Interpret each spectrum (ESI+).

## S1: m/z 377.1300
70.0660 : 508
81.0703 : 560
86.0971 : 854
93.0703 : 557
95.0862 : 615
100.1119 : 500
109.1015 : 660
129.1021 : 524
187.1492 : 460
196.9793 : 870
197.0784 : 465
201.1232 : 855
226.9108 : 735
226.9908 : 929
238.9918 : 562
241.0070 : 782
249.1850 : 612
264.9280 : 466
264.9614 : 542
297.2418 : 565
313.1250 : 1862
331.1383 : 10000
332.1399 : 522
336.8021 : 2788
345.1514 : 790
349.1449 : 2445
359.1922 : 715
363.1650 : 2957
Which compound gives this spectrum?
By mass alone: 109.1015 C8H13+, 95.0862 C7H11+, 93.0703 C7H9+, 86.0971 C5H12N+, 81.0703 C6H9+, 70.0660 C4H8N+. Candidate ion formulas, none certain: C19H19F2N2O4+ (51% of fragment height). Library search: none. Observed at 10.1 min.

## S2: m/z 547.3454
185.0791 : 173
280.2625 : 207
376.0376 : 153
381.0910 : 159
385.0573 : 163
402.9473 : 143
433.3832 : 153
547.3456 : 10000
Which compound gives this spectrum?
Tentative composition C26H52NaO10+. Another ion of the same compound would help confirm this. Observed at 10.2 min.

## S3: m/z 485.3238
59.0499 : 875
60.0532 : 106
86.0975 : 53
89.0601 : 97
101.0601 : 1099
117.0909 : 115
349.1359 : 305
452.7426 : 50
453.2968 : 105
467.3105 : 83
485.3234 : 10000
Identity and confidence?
Candidate ion formulas, none certain: C30H45O5+ (58% of fragment height); C28H46NaO5+ (65% of fragment height). Top candidate: [M+H]+ of C30H44O5. Assuming C30H45O5+: peaks explained: 117.0909 C6H13O2+, 101.0601 C5H9O2+, 59.0499 C3H7O+. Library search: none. Observed at 10.8 min.

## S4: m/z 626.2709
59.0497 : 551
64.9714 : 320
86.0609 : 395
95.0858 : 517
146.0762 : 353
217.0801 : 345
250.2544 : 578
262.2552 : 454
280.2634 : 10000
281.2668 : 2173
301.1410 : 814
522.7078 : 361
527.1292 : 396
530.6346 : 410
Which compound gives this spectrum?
By mass alone: 95.0858 C7H11+, 59.0497 C3H7O+. No formula scored well. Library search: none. Observed at 10.5 min.

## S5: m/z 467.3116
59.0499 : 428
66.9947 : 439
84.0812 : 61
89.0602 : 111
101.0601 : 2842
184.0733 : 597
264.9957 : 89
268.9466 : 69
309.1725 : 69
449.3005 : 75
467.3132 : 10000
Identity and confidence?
Candidate ion formulas, none certain: C23H48O7P+ (68% of fragment height). Top candidate: [M+H]+ of C23H47O7P. Assuming C23H48O7P+: peaks explained: 101.0601 C5H9O2+, 59.0499 C3H7O+. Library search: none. Observed at 10.6 min.

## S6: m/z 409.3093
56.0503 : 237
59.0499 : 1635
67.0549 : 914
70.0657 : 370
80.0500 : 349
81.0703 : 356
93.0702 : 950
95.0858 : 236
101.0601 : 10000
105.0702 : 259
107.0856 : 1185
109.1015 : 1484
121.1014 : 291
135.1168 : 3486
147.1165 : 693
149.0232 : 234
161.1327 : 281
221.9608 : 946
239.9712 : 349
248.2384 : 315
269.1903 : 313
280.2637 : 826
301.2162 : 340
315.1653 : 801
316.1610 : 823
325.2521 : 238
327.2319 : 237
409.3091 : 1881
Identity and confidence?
Tentative composition C28H41O2+. Observed at 10.4 min.
Peak assignments: m/z 59.0499 C3H7O+; m/z 67.0549 C5H7+; m/z 93.0702 C7H9+; m/z 101.0601 C5H9O2+; m/z 107.0856 C8H11+; m/z 109.1015 C8H13+; m/z 135.1168 C10H15+; m/z 147.1165 C11H15+; m/z 409.3091 C28H41O2+ (precursor)

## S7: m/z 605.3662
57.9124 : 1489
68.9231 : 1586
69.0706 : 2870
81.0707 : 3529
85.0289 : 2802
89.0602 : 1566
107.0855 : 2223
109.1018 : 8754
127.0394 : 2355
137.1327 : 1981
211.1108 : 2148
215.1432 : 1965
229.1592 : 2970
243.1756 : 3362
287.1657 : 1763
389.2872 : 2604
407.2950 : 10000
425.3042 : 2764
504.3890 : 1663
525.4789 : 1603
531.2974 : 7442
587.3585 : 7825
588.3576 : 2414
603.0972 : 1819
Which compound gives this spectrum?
Neutral losses: H2O to 587.3585, C6H12O6 to 425.3042. By mass alone: 137.1327 C10H17+, 127.0394 C6H7O3+, 109.1018 C8H13+, 107.0855 C8H11+, 89.0602 C4H9O2+, 85.0289 C4H5O2+, 81.0707 C6H9+, 69.0706 C5H9+. Possible markers: 89.0602 (polyethylene glycol unit). No formula scored well. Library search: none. Observed at 10.5 min.

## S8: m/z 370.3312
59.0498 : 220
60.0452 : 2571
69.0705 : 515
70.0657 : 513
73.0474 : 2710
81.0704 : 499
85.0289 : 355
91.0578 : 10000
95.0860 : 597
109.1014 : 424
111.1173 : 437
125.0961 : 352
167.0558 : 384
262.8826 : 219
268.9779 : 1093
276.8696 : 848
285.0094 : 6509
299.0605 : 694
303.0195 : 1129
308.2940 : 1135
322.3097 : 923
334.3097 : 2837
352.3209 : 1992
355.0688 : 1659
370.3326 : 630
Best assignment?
Tentative composition C22H44NO3+. Some main peaks are unassigned, so the spectrum may be mixed. Observed at 10.6 min.

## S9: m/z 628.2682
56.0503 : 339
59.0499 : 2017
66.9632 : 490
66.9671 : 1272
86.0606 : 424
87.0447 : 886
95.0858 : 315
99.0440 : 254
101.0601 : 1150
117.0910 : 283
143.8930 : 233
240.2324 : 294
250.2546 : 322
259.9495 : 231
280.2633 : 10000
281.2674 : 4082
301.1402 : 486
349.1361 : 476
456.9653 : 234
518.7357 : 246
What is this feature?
By mass alone: 101.0601 C5H9O2+, 87.0447 C4H7O2+, 59.0499 C3H7O+. No formula scored well. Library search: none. Observed at 10.1 min.

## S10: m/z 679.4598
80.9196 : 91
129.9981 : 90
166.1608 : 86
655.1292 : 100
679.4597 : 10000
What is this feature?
Ion formula C33H68NaO12+; adduct and structure open. Another ion of the same compound would help confirm this. Observed at 10.5 min.

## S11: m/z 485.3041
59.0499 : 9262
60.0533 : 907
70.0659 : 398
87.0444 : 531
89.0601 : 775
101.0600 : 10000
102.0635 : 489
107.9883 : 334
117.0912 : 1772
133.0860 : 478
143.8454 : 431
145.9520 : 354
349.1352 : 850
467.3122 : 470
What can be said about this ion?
By mass alone: 117.0912 C6H13O2+, 101.0600 C5H9O2+, 89.0601 C4H9O2+, 87.0444 C4H7O2+, 59.0499 C3H7O+. Candidate ion formulas, none certain: C33H41O3+ (63% of fragment height). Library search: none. Observed at 10.7 min.

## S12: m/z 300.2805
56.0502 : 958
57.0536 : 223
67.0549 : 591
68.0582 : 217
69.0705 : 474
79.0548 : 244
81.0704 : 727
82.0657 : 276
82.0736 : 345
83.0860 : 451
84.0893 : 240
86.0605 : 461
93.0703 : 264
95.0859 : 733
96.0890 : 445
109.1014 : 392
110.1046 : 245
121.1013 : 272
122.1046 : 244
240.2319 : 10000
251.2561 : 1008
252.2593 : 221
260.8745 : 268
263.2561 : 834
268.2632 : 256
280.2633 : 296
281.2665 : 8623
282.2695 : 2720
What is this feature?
By mass alone: 95.0859 C7H11+, 81.0704 C6H9+, 67.0549 C5H7+, 56.0502 C3H6N+. No formula scored well. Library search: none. Observed at 10.1 min.

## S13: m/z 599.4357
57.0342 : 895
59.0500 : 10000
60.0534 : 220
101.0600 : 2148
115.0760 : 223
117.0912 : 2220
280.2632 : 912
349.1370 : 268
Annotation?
[M+H]+ of C30H62O11; a weak lead is CC(O)COC(C)COC(C)COC(C)COC(C)COCC(C)OCC(C)OCC(C)OCC(C)OCC(C)O or something close to it. Class: Organooxygen compounds. Observed at 10.2 min.
Possible structures for C30H62O11 [M+H]+ (probability): 30% PPG (10), CC(O)COC(C)COC(C)COC(C)COC(C)COC(C)COC(C)COC(C)COC(C)COC(C)CO; 13% CC(O)COC(C)COC(C)COC(C)COC(C)COCC(C)OCC(C)OCC(C)OCC(C)OCC(C)O; 57% something else
Peak assignments: m/z 57.0342 C3H5O+; m/z 59.0500 C3H7O+; m/z 101.0600 C5H9O2+; m/z 117.0912 C6H13O2+

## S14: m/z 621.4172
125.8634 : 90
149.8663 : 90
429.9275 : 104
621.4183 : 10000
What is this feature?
Ion formula C30H62NaO11+; adduct and structure open. Another ion of the same compound would help confirm this. Observed at 10.4 min.

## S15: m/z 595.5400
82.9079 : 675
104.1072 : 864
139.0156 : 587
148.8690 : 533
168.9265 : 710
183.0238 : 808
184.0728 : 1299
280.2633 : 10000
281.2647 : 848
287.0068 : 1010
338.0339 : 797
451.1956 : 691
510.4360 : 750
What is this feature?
Tentative composition C36H71N2O4+. Observed at 10.1 min.
Peak assignments: m/z 104.1072 C5H14NO+; m/z 184.0728 C9H12O4+•; m/z 280.2633 C18H34NO+

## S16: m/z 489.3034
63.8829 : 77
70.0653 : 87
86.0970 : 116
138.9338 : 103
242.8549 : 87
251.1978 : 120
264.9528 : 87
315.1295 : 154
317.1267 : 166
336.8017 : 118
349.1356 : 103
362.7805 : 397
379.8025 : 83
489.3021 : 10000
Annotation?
By mass alone: 86.0970 C5H12N+, 70.0653 C4H8N+. Possible markers: 86.0970 (leucine or isoleucine immonium), 70.0653 (proline immonium). No formula scored well. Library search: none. Observed at 10.5 min.

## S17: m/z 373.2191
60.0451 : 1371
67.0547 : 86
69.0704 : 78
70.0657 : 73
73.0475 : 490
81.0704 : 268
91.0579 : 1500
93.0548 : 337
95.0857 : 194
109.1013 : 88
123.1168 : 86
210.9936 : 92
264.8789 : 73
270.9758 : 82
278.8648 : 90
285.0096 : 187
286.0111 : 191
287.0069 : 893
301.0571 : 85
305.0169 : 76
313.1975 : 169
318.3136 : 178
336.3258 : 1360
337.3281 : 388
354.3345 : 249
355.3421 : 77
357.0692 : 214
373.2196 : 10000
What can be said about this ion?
By mass alone: 123.1168 C9H15+, 109.1013 C8H13+, 95.0857 C7H11+, 93.0548 C3H9O3+, 81.0704 C6H9+, 69.0704 C5H9+, 67.0547 C5H7+, 60.0451 C2H6NO+. No formula scored well. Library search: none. Observed at 10.4 min.

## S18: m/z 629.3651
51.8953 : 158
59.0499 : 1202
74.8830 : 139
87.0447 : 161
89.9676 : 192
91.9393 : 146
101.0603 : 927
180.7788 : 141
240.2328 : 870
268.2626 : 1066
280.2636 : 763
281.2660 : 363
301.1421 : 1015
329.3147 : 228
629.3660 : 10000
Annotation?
By mass alone: 101.0603 C5H9O2+, 87.0447 C4H7O2+, 59.0499 C3H7O+. No formula scored well. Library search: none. Observed at 10.4 min.

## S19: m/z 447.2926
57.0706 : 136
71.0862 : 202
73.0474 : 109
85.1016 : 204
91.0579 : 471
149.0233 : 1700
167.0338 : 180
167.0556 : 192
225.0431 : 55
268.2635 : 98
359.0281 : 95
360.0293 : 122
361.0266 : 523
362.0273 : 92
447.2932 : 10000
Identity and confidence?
Ion formula C21H44NaO8+; adduct and structure open. Another ion of the same compound would help confirm this. Observed at 10.5 min.

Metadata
Organism or sample type: Bathymodiolus azoricus
MS platform: Q Exactive
Preparation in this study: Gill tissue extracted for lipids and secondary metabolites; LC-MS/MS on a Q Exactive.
Material: gill tissue
Data set: Bathymodiolus comp
Keywords: metabolomics
Repository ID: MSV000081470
